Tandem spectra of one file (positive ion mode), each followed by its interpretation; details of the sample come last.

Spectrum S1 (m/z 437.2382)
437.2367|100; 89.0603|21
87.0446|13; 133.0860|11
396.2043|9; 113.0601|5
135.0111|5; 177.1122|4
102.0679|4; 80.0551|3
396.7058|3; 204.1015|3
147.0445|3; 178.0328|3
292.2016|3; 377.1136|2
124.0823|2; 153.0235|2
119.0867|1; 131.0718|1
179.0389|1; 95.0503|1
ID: [M+Na]+ of C18H38O10; a weak lead is Nonaethylene glycol, OCCOCCOCCOCCOCCOCCOCCOCCOCCO or something close to it. Retention 149 s.
Assigned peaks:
87.0446: C4H7O2+
89.0603: C4H9O2+
113.0601: C6H9O2+
119.0867: C9H11+
131.0718: C6H11O3+
147.0445: C9H7O2+
437.2367: precursor
Chance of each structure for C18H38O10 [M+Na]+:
Nonaethylene glycol, OCCOCCOCCOCCOCCOCCOCCOCCOCCO 0.39
other 0.61

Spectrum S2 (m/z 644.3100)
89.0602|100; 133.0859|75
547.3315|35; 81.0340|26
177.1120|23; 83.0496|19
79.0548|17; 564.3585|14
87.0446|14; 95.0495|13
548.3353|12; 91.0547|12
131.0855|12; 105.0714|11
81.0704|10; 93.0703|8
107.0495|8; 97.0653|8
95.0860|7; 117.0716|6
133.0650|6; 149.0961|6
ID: Low-mass fragments fit 131.0855 C10H11+, 105.0714 C8H9+, 95.0860 C7H11+, 93.0703 C7H9+, 91.0547 C7H7+, 89.0602 C4H9O2+, 87.0446 C4H7O2+, 81.0704 C6H9+, 79.0548 C6H7+. Commonly read as 89.0602 (polyethylene glycol unit), though other structures fit. Retention 135 s.

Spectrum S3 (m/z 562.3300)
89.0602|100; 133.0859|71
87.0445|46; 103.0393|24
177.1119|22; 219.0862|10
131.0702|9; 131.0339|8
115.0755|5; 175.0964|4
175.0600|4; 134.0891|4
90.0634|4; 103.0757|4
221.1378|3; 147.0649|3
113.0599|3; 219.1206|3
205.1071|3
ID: Low-mass fragments fit 103.0393 C4H7O3+, 89.0602 C4H9O2+, 87.0445 C4H7O2+. Commonly read as 89.0602 (polyethylene glycol unit), though other structures fit. Retention 158 s.

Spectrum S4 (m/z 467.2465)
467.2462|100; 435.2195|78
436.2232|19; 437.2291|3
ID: Ion C19H40NaO11+, likely [M+Na]+ of C19H40O11; structure open. This ion alone may not settle the call. Retention 130 s.
Assigned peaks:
435.2195: C18H36NaO10+ (CH4O lost)
467.2462: precursor

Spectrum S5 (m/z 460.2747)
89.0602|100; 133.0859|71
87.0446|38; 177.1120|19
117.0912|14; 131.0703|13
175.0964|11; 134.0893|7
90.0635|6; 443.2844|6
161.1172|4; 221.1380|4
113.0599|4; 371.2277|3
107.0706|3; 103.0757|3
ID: Ion C19H42NO11+, likely [M+NH4]+ of C19H38O11; structure open. Retention 154 s.
Assigned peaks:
87.0446: C4H7O2+
89.0602: C4H9O2+
117.0912: C6H13O2+
131.0703: C6H11O3+
175.0964: C8H15O4+
Chance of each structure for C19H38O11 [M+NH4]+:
O=C(O)CCOCCOCCOCCOCCOCCOCCOCCOCCO 0.48
COC(=O)COCCOCCOCCOCCOCCOCCOCCOCCO 0.13
other 0.39

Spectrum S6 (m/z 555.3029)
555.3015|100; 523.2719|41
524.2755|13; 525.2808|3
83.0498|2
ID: Tentative composition C23H48NaO13+. This ion alone may not settle the call. Retention 142 s.
Assigned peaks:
523.2719: C22H44NaO12+ (CH4O lost)
555.3015: precursor

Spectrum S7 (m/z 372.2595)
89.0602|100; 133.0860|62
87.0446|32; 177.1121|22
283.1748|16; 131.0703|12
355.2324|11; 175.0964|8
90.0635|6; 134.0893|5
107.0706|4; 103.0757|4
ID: Ion C16H38NO8+, likely [M+NH4]+ of C16H34O8; structure open. Retention 140 s.
Assigned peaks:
87.0446: C4H7O2+
89.0602: C4H9O2+
107.0706: C4H11O3+
131.0703: C6H11O3+
175.0964: C8H15O4+
283.1748: C12H27O7+ (C4H11NO lost)
355.2324: C16H35O8+ (NH3 lost)
Chance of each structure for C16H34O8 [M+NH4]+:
CCOCCOCCOCCOCCOCCOCCOCCO 0.30
CCC(O)COCCOCCOCCOCCOCCOCCO 0.05
other 0.65

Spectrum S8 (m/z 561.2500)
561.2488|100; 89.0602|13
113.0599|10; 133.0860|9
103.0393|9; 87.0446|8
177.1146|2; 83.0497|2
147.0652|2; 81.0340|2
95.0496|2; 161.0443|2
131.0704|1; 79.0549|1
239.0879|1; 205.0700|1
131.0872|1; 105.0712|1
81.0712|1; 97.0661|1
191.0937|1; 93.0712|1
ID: Low-mass fragments fit 105.0712 C8H9+, 103.0393 C4H7O3+, 97.0661 C6H9O+, 93.0712 C7H9+, 89.0602 C4H9O2+, 87.0446 C4H7O2+, 81.0712 C6H9+, 79.0549 C6H7+. Commonly read as 89.0602 (polyethylene glycol unit), though other structures fit. Candidate ion formulas, none certain: C21H41N2O15+ (score 0.20, explains 97%). Retention 141 s.

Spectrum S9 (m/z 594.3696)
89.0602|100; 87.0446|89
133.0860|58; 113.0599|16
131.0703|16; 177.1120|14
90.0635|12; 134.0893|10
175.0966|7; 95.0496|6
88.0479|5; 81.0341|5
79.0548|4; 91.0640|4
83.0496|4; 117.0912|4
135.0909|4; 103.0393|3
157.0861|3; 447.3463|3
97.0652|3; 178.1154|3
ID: Ion C25H56NO14+, likely [M+NH4]+ of C25H52O14; structure open. Retention 146 s.
Assigned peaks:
79.0548: C6H7+
81.0341: C5H5O+
83.0496: C5H7O+
87.0446: C4H7O2+
89.0602: C4H9O2+
95.0496: C6H7O+
113.0599: C6H9O2+
131.0703: C6H11O3+
175.0966: C8H15O4+

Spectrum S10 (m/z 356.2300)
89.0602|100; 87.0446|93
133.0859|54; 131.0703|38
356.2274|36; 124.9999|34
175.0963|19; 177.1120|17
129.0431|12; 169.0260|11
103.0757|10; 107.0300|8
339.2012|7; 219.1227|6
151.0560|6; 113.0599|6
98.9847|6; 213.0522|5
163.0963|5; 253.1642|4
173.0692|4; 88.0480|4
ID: Ion C15H34NO8+, likely [M+NH4]+ of C15H30O8; structure open. Retention 137 s.
Assigned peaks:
87.0446: C4H7O2+
89.0602: C4H9O2+
103.0757: C5H11O2+
113.0599: C6H9O2+
131.0703: C6H11O3+
163.0963: C7H15O4+
175.0963: C8H15O4+
253.1642: C11H25O6+
339.2012: C15H31O8+ (NH3 lost)
356.2274: precursor
Chance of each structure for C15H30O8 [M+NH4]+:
COCCOCCOCCOCCOCCOCCC(=O)OC 0.40
COCCOCCOCCOCCOCCOCCOCC=O 0.04
other 0.56

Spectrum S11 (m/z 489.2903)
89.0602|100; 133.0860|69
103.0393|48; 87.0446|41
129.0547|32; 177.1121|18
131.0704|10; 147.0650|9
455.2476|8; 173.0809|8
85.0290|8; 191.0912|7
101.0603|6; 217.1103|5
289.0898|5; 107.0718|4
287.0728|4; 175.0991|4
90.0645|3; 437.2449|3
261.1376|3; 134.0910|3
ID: Ion C21H45O12+, likely [M+H]+ of C21H44O12; structure open. Retention 129 s.
Assigned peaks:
85.0290: C4H5O2+
87.0446: C4H7O2+
89.0602: C4H9O2+
101.0603: C5H9O2+
103.0393: C4H7O3+
107.0718: C4H11O3+
129.0547: C6H9O3+
131.0704: C6H11O3+
147.0650: C6H11O4+
173.0809: C8H13O4+
191.0912: C8H15O5+
455.2476: C20H39O11+ (CH6O lost)
Chance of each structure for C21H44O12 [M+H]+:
OCCOCCOCCOCCOCCOCCOCC(O)COCCOCCOCCO (in silico) 0.06
OCCOCCOCCOCCOCCOCC(O)COCCOCCOCCOCCO (in silico) 0.04
other 0.90

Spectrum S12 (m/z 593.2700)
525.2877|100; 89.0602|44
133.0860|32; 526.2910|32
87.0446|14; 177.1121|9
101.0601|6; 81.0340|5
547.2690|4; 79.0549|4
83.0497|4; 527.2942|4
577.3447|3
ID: Low-mass fragments fit 89.0602 C4H9O2+, 87.0446 C4H7O2+. Commonly read as 89.0602 (polyethylene glycol unit), though other structures fit. Retention 139 s.

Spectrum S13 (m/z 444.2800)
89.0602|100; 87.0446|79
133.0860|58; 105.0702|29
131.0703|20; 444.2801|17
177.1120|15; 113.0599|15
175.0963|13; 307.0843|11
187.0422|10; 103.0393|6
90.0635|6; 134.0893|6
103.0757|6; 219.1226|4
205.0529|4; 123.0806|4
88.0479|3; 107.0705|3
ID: Ion C19H42NO10+, likely [M+NH4]+ of C19H38O10; structure open. Retention 152 s.
Assigned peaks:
87.0446: C4H7O2+
89.0602: C4H9O2+
103.0393: C4H7O3+
103.0757: C5H11O2+
105.0702: C8H9+
113.0599: C6H9O2+
131.0703: C6H11O3+
175.0963: C8H15O4+
219.1226: C10H19O5+
444.2801: precursor
Chance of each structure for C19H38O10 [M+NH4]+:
COCCOCCOCCOCCOCCOCCOCCOCCC(=O)OC 0.14
OCCOCCOCCOCCOCCOCCOCCOCCOCC1CO1 0.05
other 0.81

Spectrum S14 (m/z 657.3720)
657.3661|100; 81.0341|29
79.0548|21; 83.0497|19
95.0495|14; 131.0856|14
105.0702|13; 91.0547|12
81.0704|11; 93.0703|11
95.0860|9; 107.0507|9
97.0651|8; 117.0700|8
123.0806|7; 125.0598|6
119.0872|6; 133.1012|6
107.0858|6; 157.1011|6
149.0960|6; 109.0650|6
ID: [M+Na]+ of C28H58O15, probably HO-PEG14-OH, OCCOCCOCCOCCOCCOCCOCCOCCOCCOCCOCCOCCOCCOCCO. This ion alone may not settle the call. Retention 157 s.
Assigned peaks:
79.0548: C6H7+
81.0341: C5H5O+
81.0704: C6H9+
83.0497: C5H7O+
91.0547: C7H7+
93.0703: C7H9+
95.0495: C6H7O+
95.0860: C7H11+
97.0651: C6H9O+
105.0702: C8H9+
107.0507: C7H7O+
107.0858: C8H11+
109.0650: C7H9O+
117.0700: C9H9+
123.0806: C8H11O+
125.0598: C7H9O2+
131.0856: C10H11+
149.0960: C10H13O+
157.1011: C12H13+
657.3661: precursor

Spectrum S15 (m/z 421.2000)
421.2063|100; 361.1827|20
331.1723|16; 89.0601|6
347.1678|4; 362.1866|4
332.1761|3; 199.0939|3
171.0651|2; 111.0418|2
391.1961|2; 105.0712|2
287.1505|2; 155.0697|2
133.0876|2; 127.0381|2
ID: Low-mass fragments fit 105.0712 C8H9+, 89.0601 C4H9O2+. Commonly read as 89.0601 (polyethylene glycol unit), though other structures fit. Retention 146 s.

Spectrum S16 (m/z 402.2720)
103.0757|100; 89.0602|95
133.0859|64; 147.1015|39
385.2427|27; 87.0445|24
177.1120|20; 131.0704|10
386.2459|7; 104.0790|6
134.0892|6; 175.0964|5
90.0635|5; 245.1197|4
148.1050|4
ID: [M+NH4]+ of C17H36O9; a weak lead is COCCOCCOCCOCCOCCOCCOCCOCCO or something close to it. Retention 137 s.
Assigned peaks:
87.0445: C4H7O2+
89.0602: C4H9O2+
103.0757: C5H11O2+
131.0704: C6H11O3+
147.1015: C7H15O3+
175.0964: C8H15O4+
385.2427: C17H37O9+ (NH3 lost)
Chance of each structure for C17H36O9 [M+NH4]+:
COCCOCCOCCOCCOCCOCCOCCOCCO 0.42
other 0.58

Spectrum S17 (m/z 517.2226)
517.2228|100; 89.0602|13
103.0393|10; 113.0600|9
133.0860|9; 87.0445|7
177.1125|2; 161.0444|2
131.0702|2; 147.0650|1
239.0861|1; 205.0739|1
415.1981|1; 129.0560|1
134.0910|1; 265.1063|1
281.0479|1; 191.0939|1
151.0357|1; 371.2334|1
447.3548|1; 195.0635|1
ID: Low-mass fragments fit 103.0393 C4H7O3+, 89.0602 C4H9O2+, 87.0445 C4H7O2+. Commonly read as 89.0602 (polyethylene glycol unit), though other structures fit. Retention 136 s.

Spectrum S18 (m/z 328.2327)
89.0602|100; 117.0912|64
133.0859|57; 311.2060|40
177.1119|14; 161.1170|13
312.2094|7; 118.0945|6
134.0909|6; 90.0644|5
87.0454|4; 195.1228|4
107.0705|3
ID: [M+NH4]+ of C14H30O7, probably CCOCCOCCOCCOCCOCCOCCO. Retention 135 s.
Assigned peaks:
87.0454: C4H7O2+
89.0602: C4H9O2+
117.0912: C6H13O2+ from *CCOCCOCC
161.1170: C8H17O3+ from *CCOCCOCCOCC
311.2060: C14H31O7+ (NH3 lost)
Chance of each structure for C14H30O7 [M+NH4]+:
CCOCCOCCOCCOCCOCCOCCO 0.72
other 0.28

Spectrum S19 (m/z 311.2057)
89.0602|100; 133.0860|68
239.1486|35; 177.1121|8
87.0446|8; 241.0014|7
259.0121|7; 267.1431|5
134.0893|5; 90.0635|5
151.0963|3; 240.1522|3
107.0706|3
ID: Tentative composition C14H31O7+. This ion alone may not settle the call. Retention 131 s.
Assigned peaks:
87.0446: C4H7O2+
89.0602: C4H9O2+
239.1486: C10H23O6+ (C4H8O lost)
267.1431: C11H23O7+ (C3H8 lost)

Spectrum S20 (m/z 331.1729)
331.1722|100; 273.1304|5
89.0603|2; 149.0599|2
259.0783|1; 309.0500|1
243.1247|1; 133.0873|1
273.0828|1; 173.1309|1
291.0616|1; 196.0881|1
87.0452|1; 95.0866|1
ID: Low-mass fragments fit 95.0866 C7H11+, 89.0603 C4H9O2+, 87.0452 C4H7O2+. Commonly read as 89.0603 (polyethylene glycol unit), though other structures fit. Candidate ion formulas, none certain: C14H28NaO7+ (score 0.25, explains 74%). Retention 131 s.

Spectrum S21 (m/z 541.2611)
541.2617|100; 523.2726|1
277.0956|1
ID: Ion formula C22H46KO12+; adduct and structure open. This ion alone may not settle the call. Retention 137 s.

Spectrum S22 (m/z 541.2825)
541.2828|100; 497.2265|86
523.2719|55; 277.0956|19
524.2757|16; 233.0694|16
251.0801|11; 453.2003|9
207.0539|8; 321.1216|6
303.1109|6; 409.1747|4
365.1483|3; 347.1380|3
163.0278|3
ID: Tentative composition C22H46NaO13+. This ion alone may not settle the call. Retention 131 s.

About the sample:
Source: Homo sapiens
Instrument: Q Exactive
Preparation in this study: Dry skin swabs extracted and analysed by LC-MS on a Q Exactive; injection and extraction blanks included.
Clinical group: post rupture
Time: 6 days since placement
Material: skin swab, left hip (dry swab)
Dataset: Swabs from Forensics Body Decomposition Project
